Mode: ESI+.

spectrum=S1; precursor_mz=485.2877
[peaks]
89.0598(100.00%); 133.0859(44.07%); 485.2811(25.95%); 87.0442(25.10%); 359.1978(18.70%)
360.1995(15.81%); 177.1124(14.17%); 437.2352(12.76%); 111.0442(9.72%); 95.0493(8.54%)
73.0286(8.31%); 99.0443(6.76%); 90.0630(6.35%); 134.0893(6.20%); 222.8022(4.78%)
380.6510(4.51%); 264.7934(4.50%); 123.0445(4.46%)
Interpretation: Low-mass fragments fit 133.0859 C6H13O3+, 111.0442 C6H7O2+, 99.0443 C5H7O2+, 95.0493 C6H7O+, 89.0598 C4H9O2+, 87.0442 C4H7O2+, 73.0286 C3H5O2+. Often a marker: 133.0859 (polyethylene glycol unit), 89.0598 (polyethylene glycol unit); isomers are possible. Formula candidates: C22H46O9P+ (63% of fragment height). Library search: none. Retention time: 2.0 min.

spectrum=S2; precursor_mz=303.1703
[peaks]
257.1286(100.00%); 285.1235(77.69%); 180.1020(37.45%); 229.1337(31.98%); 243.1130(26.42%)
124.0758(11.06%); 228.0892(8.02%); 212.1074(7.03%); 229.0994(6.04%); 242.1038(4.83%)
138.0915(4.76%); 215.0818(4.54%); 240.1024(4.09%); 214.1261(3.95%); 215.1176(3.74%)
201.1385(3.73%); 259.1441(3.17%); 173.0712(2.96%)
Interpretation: Tentative composition C17H23N2O3+. This scan alone may not settle the call. Retention time: 2.0 min.
Peak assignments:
257.1286 = C15H17N2O2+ loss of C2H6O
243.1130 = C14H15N2O2+ loss of C3H8O
240.1024 = C15H14NO2+ loss of C2H9NO
229.1337 = C14H17N2O+ loss of C3H6O2
215.0818 = C12H11N2O2+ loss of C5H12O
212.1074 = C14H14NO+ loss of C3H9NO2
180.1020 = C10H14NO2+
138.0915 = C8H12NO+
124.0758 = C7H10NO+

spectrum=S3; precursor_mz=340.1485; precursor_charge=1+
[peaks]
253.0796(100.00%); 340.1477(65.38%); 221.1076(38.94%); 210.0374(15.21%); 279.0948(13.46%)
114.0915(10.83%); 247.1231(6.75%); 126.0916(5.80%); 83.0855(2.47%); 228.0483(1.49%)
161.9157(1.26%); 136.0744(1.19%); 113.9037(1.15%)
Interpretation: [M+H]+ of C19H21N3OS; best candidate, uncertain: Quetiapine Hydroxy Impurity, OCCN1CCN(C2=Nc3ccccc3Sc3ccccc32)CC1. Likely class: Benzothiazepines. Retention time: 2.0 min.
Chance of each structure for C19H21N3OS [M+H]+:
Quetiapine Hydroxy Impurity, OCCN1CCN(C2=Nc3ccccc3Sc3ccccc32)CC1 (70%)
[CH2-][S+]1C2=C(C=C=C2)C(N2CCN(CCO)CC2)=Nc2ccccc21 (in silico) (3%)
not listed (27%)
Peak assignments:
340.1477 = precursor
279.0948 = C17H15N2S+ loss of C2H7NO
253.0796 = C15H13N2S+ loss of C4H9NO
247.1231 = C17H15N2+ loss of C2H7NOS
221.1076 = C15H13N2+
210.0374 = C13H8NS+
126.0916 = C7H12NO+
114.0915 = C6H12NO+

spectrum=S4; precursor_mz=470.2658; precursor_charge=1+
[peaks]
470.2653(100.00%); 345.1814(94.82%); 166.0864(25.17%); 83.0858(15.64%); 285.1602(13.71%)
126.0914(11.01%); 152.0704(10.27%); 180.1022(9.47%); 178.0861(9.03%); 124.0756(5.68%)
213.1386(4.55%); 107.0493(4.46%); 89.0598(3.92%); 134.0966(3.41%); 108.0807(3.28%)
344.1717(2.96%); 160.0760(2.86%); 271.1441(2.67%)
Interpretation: Tentative composition C26H36N3O5+. Possibly formed in the source. Retention time: 2.0 min.
Peak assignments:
470.2653 = precursor
345.1814 = C19H25N2O4+
285.1602 = C17H21N2O2+
213.1386 = C14H17N2+
180.1022 = C10H14NO2+
178.0861 = C10H12NO2+
166.0864 = C9H12NO2+
152.0704 = C8H10NO2+
126.0914 = C7H12NO+
124.0756 = C7H10NO+
107.0493 = C7H7O+
83.0858 = C6H11+

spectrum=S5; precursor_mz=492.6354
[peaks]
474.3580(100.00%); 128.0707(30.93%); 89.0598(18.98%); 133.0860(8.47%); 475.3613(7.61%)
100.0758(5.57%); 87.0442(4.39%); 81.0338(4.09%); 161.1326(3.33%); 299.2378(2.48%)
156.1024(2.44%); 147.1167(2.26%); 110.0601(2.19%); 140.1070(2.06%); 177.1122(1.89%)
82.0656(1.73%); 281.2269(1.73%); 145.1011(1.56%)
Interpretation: Low-mass fragments fit 133.0860 C6H13O3+, 128.0707 C6H10NO2+, 100.0758 C5H10NO+, 89.0598 C4H9O2+. Often a marker: 89.0598 (polyethylene glycol unit); isomers are possible. No confident formula. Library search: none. Retention time: 2.0 min.

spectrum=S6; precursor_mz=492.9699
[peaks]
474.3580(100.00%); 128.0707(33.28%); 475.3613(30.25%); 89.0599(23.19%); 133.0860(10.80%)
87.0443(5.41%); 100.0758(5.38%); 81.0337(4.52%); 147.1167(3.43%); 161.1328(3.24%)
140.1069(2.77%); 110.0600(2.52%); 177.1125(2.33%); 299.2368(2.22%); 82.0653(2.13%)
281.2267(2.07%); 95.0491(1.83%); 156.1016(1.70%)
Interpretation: Low-mass fragments fit 133.0860 C6H13O3+, 128.0707 C6H10NO2+, 100.0758 C5H10NO+, 89.0599 C4H9O2+, 87.0443 C4H7O2+. Often a marker: 89.0599 (polyethylene glycol unit); isomers are possible. No confident formula. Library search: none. Retention time: 2.0 min.

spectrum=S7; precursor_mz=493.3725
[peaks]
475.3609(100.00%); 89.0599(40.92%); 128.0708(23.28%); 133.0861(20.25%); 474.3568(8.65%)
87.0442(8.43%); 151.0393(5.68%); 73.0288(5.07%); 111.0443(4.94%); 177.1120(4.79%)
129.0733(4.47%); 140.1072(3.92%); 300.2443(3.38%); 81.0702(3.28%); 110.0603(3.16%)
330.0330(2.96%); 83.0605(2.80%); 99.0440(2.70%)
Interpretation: Tentative composition C29H50NO5+. What was isolated is the M+1 isotope of that ion. Retention time: 2.0 min.

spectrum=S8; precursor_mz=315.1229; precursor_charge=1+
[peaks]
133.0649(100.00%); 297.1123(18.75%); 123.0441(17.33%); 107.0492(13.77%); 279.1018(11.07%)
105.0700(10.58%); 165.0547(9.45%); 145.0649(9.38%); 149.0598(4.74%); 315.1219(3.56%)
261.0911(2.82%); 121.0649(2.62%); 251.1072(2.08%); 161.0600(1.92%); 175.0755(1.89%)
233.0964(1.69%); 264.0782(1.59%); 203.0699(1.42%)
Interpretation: [M+H]+ of C18H18O5; a weak lead is 6-Hydroxyenterolactone, O=C1OCC(Cc2cccc(O)c2)C1Cc1cc(O)ccc1O or something close to it. Retention time: 2.0 min.
Chance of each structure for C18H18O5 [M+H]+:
5-Hydroxyenterolactone, O=C1OCC(Cc2cccc(O)c2)C1Cc1cc(O)cc(O)c1 (26%)
4'-Hydroxyenterolactone, O=C1OCC(Cc2ccc(O)c(O)c2)C1Cc1cccc(O)c1 (10%)
4-Hydroxyenterolactone, O=C1OCC(Cc2cccc(O)c2)C1Cc1ccc(O)c(O)c1 (8%)
6'-Hydroxyenterolactone, O=C1OCC(Cc2cc(O)ccc2O)C1Cc1cccc(O)c1 (4%)
6-Hydroxyenterolactone, O=C1OCC(Cc2cccc(O)c2)C1Cc1cc(O)ccc1O (4%)
not listed (48%)
Peak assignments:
315.1219 = precursor
297.1123 = C18H17O4+ loss of H2O
279.1018 = C18H15O3+ loss of 2 H2O
165.0547 = C9H9O3+
149.0598 = C9H9O2+
145.0649 = C10H9O+
133.0649 = C9H9O+
123.0441 = C7H7O2+
107.0492 = C7H7O+
105.0700 = C8H9+

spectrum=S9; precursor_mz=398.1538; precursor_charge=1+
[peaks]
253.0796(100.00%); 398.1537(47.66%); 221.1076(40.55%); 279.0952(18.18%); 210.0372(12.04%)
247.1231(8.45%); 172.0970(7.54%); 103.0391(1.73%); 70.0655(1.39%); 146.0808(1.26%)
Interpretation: Likely O=C(O)COCCN1CCN(C2=Nc3ccccc3Sc3ccccc32)CC1 (C21H23N3O3S, [M+H]+). Likely class: Benzothiazepines. Retention time: 2.0 min.
Chance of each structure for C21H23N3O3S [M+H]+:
O=C(O)COCCN1CCN(C2=Nc3ccccc3Sc3ccccc32)CC1 (75%)
not listed (25%)
Peak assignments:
398.1537 = precursor
279.0952 = C17H15N2S+
253.0796 = C15H13N2S+
247.1231 = C17H15N2+
221.1076 = C15H13N2+
210.0372 = C13H8NS+ (*C1=Nc2ccccc2Sc2ccccc21)
172.0970 = C8H14NO3+

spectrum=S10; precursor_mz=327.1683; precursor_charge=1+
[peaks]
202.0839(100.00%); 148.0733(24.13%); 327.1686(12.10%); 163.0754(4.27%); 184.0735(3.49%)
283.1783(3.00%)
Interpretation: Tentative composition C17H24N2NaO3+. Retention time: 2.0 min.
Peak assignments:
327.1686 = precursor
202.0839 = C10H13NNaO2+
163.0754 = C10H11O2+
148.0733 = C7H11NNaO+

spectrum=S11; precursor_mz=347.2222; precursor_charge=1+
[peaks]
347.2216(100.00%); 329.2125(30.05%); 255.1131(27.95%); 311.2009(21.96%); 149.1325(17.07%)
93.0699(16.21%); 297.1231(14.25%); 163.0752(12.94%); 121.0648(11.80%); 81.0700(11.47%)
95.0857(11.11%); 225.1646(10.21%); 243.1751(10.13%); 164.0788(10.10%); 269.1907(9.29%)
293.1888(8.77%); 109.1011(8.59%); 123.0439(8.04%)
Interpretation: Likely formula C21H30O4 ([M+H]+, ion C21H31O4+). Likely class: Steroids and steroid derivatives. Retention time: 2.1 min.
Chance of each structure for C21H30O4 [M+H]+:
CC12CCCC=C1CCC1C2C(=O)CC2(C)C1CCC2(O)C(=O)CO (20%)
21-hydroxy-5beta-pregnane-3,11,20-trione, CC12CC(=O)C3C(CCC4CC(=O)CCC43C)C1CCC2C(=O)CO (8%)
CC(=O)C1(O)CCC2C3CC(=O)C4=CC(O)CCC4(C)C3CCC21C (5%)
CC12CCC3C(CCC4=CC(=O)CC(CC(=O)O)C43C)C1CCC2O (4%)
CC(=O)C1(O)CCC2C3C(=O)C=C4CC(O)CCC4(C)C3CCC21C (4%)
not listed (59%)
Peak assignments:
347.2216 = precursor
329.2125 = C21H29O3+ loss of H2O
311.2009 = C21H27O2+ loss of 2 H2O
269.1907 = C19H25O+ loss of C2H6O3
243.1751 = C17H23O+
225.1646 = C17H21+
163.0752 = C10H11O2+
149.1325 = C11H17+
123.0439 = C7H7O2+
121.0648 = C8H9O+
109.1011 = C8H13+
95.0857 = C7H11+
93.0699 = C7H9+
81.0700 = C6H9+

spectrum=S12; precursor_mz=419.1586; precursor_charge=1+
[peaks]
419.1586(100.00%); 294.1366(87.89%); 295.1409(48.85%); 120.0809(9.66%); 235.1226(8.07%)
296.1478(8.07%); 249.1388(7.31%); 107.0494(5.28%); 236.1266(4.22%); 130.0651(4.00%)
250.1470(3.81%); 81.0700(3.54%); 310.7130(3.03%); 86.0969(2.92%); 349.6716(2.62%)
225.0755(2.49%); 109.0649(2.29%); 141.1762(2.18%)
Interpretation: Tentative composition C22H24N2NaO5+. This scan alone may not settle the call. Retention time: 2.1 min.
Peak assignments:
419.1586 = precursor
295.1409 = C15H21NO5+•
294.1366 = C18H18N2O2+•
249.1388 = C17H17N2+
235.1226 = C16H15N2+
130.0651 = C9H8N+
120.0809 = C8H10N+
107.0494 = C7H7O+
81.0700 = C6H9+

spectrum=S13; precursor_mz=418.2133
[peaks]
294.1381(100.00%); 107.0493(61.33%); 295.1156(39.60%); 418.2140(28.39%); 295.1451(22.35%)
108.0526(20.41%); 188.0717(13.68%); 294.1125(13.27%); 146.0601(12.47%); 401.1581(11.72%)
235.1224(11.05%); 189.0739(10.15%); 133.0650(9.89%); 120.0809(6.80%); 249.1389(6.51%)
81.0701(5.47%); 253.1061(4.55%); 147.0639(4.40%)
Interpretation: Tentative composition C25H28N3O3+. This ion alone may not settle the call. Retention time: 2.1 min.

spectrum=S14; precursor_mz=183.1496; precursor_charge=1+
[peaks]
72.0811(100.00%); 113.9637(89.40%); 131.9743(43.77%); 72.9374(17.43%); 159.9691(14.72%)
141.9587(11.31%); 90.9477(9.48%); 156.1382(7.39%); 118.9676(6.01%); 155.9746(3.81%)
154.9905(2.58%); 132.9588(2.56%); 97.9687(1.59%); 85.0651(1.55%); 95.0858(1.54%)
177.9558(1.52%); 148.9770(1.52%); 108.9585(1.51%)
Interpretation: Tentative composition C10H19N2O+. This spectrum alone may not be enough to confirm it. Some main peaks are unassigned, so the spectrum may be mixed. Retention time: 2.1 min.

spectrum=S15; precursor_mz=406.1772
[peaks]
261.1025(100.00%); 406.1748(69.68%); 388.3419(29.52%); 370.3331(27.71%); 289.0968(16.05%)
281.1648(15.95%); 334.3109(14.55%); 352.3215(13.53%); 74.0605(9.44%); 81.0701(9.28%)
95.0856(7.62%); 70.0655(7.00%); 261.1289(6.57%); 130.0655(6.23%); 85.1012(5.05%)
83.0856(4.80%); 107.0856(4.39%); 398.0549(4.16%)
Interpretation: Low-mass fragments fit 130.0655 C9H8N+, 95.0856 C7H11+, 85.1012 C6H13+, 81.0701 C6H9+, 74.0605 C3H8NO+, 70.0655 C4H8N+. Formula candidates: C23H24N3O4+ (63% of fragment height). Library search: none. Retention time: 2.2 min.

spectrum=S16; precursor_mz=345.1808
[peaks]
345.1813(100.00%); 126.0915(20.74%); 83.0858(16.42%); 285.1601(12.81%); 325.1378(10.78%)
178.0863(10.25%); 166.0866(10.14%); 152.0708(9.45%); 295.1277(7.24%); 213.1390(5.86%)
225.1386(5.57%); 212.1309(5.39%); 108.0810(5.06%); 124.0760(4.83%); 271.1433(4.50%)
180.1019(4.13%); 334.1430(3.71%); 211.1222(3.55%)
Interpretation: Tentative composition C19H25N2O4+. Retention time: 2.2 min.
Chance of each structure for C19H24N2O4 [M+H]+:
CC1=NC(=Cc2[nH]c(C)c(CCC(=O)O)c2C)C(C)=C1CCC(=O)O (13%)
not listed (87%)
Peak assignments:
345.1813 = precursor
285.1601 = C17H21N2O2+ loss of C2H4O2
225.1386 = C15H17N2+
213.1390 = C14H17N2+
212.1309 = C14H16N2+•
180.1019 = C10H14NO2+
178.0863 = C10H12NO2+
166.0866 = C9H12NO2+
152.0708 = C8H10NO2+
126.0915 = C7H12NO+
124.0760 = C7H10NO+
108.0810 = C7H10N+
83.0858 = C6H11+

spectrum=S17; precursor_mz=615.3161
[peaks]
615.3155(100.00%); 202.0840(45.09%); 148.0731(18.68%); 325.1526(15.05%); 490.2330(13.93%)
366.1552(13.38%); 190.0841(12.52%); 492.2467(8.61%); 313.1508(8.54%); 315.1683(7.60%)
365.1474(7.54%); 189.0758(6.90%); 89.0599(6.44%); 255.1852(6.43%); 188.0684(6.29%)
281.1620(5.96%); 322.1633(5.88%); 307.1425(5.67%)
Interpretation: [M+Na]+ of C33H44N4O6; best candidate, uncertain: Urobilinogen, CCC1=C(C)C(Cc2[nH]c(Cc3[nH]c(CC4NC(=O)C(C)=C4CC)c(C)c3CCC(=O)O)c(CCC(=O)O)c2C)NC1=O. Retention time: 2.2 min.
Chance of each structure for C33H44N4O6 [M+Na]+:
Urobilinogen, CCC1=C(C)C(Cc2[nH]c(Cc3[nH]c(CC4NC(=O)C(C)=C4CC)c(C)c3CCC(=O)O)c(CCC(=O)O)c2C)NC1=O (61%)
CCC1=C(C)C(Cc2[nH]c(Cc3[nH]c(CC4NC(=O)C(CC)=C4C)c(C)c3CCC(=O)O)c(CCC(=O)O)c2C)NC1=O (4%)
not listed (35%)
Peak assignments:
615.3155 = precursor
492.2467 = C26H35N3NaO5+
366.1552 = C19H23N2NaO4+•
365.1474 = C19H22N2NaO4+
325.1526 = C17H22N2NaO3+
322.1633 = C15H25NNaO5+
315.1683 = C16H24N2NaO3+
313.1508 = C13H21N4O5+
307.1425 = C17H20N2NaO2+
255.1852 = C17H23N2+
202.0840 = C10H13NNaO2+
190.0841 = C9H13NNaO2+
188.0684 = C9H11NNaO2+
148.0731 = C7H11NNaO+

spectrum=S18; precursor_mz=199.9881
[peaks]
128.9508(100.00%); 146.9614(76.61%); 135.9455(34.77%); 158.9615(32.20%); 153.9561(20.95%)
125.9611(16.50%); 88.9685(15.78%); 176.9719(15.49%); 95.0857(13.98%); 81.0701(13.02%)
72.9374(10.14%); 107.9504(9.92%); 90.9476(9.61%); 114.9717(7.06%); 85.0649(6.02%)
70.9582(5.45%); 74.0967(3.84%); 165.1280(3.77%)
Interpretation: Reads as inorganic or metal-containing ion. Retention time: 2.3 min.

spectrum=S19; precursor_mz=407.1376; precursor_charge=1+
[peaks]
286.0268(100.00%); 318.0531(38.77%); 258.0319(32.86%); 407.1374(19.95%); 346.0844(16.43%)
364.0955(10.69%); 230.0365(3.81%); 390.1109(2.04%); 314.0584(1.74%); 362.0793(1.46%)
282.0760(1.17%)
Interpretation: Ion formula C20H24ClN2O5+; adduct and structure open. Retention time: 2.4 min.

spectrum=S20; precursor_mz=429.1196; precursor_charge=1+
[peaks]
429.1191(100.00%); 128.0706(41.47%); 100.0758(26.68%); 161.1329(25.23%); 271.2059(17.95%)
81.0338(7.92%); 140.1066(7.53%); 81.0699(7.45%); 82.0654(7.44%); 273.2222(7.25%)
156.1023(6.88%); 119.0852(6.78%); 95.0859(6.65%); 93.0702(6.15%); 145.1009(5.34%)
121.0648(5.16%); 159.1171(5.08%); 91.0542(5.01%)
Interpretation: Likely Amlodipine metabolite M9, CCOC(=O)c1c(COCCN)nc(C)c(C(=O)OC)c1-c1ccccc1Cl (C20H23ClN2O5, [M+Na]+). This ion alone may not settle the call. Retention time: 2.4 min.
Peak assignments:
429.1191 = precursor
161.1329 = C12H17+
159.1171 = C12H15+
156.1023 = C8H14NO2+
145.1009 = C11H13+
140.1066 = C8H14NO+
128.0706 = C6H10NO2+
121.0648 = C8H9O+
119.0852 = C9H11+
100.0758 = C5H10NO+
95.0859 = C7H11+
93.0702 = C7H9+
91.0542 = C7H7+
82.0654 = C5H8N+
81.0699 = C6H9+
81.0338 = C5H5O+

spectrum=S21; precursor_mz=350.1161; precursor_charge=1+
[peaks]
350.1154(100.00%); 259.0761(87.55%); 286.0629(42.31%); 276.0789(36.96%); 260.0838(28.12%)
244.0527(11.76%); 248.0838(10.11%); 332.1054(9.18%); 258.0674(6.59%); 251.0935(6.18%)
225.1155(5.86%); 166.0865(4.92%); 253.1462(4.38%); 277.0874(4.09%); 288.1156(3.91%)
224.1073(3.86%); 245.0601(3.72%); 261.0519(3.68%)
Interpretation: Neutral losses: H2O to 332.1054. Formula candidates: C17H21NO5P+ (90% of fragment height); C18H21ClNO4+ (86% of fragment height). The first would be C17H20NO5P as [M+H]+. Under C17H21NO5P+: fragment formulas: 332.1054 C17H19NO4P+, 286.0629 C15H13NO3P+, 276.0789 C14H15NO3P+, 245.0601 C17H9O2+, 224.1073 C15H14NO+, 166.0865 C9H12NO2+. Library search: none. Retention time: 2.4 min.

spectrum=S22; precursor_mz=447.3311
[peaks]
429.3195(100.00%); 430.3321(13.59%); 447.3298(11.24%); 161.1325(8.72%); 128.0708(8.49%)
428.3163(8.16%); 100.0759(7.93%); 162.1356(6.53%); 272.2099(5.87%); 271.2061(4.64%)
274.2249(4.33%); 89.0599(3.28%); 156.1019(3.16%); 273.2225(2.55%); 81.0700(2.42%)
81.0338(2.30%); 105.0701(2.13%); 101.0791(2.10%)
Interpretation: Neutral losses: H2O to 429.3195. Low-mass fragments fit 161.1325 C12H17+, 128.0708 C6H10NO2+, 100.0759 C5H10NO+. No confident formula. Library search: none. Retention time: 2.4 min.

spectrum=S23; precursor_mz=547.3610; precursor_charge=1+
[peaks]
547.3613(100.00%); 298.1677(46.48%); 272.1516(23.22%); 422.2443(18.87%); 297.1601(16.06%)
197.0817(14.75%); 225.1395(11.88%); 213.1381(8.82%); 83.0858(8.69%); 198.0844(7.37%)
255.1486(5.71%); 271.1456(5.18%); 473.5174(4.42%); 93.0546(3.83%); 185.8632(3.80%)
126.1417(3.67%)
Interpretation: Low-mass fragments fit 93.0546 C3H9O3+, 83.0858 C6H11+. No confident formula. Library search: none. Retention time: 2.4 min.

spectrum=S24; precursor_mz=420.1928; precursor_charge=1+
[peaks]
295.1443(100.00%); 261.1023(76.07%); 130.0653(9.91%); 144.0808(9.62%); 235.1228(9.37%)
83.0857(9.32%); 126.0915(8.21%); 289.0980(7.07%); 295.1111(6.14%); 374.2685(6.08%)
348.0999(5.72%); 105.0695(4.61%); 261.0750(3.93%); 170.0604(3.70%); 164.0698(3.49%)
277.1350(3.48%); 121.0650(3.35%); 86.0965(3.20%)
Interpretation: Formula candidates: C24H26N3O4+ (79% of fragment height). The first would be C24H25N3O4 as [M+H]+. Under C24H26N3O4+: main product ions: 295.1443 C18H19N2O2+, 289.0980 C18H13N2O2+, 261.1023 C17H13N2O+, 235.1228 C16H15N2+, 144.0808 C10H10N+, 130.0653 C9H8N+, 126.0915 C7H12NO+, 105.0695 C8H9+, 83.0857 C6H11+. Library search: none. Retention time: 2.4 min.

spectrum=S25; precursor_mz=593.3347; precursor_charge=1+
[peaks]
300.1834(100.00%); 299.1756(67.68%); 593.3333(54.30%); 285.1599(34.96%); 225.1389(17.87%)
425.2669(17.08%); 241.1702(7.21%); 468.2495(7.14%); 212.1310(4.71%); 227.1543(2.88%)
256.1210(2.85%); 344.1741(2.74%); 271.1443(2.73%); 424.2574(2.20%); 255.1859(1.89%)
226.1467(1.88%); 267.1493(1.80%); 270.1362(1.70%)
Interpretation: Tentative composition C33H45N4O6+. Retention time: 2.4 min.
Chance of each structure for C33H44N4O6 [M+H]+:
CCC1=C(C)C(Cc2[nH]c(C=C3N=C(CC4NC(=O)C(C)C4CC)C(C)=C3CCC(=O)O)c(CCC(=O)O)c2C)NC1=O (in silico) (17%)
not listed (83%)
Peak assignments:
593.3333 = precursor
468.2495 = C26H34N3O5+
425.2669 = C25H35N3O3+•
300.1834 = C18H24N2O2+•
299.1756 = C18H23N2O2+
285.1599 = C17H21N2O2+
241.1702 = C16H21N2+
225.1389 = C15H17N2+

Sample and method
Listed for the study as a whole: Homo sapiens, Solanum lycopersicum
Instrument: Q Exactive
Group: mixture percent fecal 1_fecal 2_tomato_serum: 0_50_0_50
Material: mixture of extracts
Extract: 70/30 methanol/water, SPE
Method: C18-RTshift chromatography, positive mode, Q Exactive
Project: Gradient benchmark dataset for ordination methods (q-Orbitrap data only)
Tags: non-targeted LC-MS/MS, metabolomics, Benchmarking dataset, Gradient benchmarking dataset
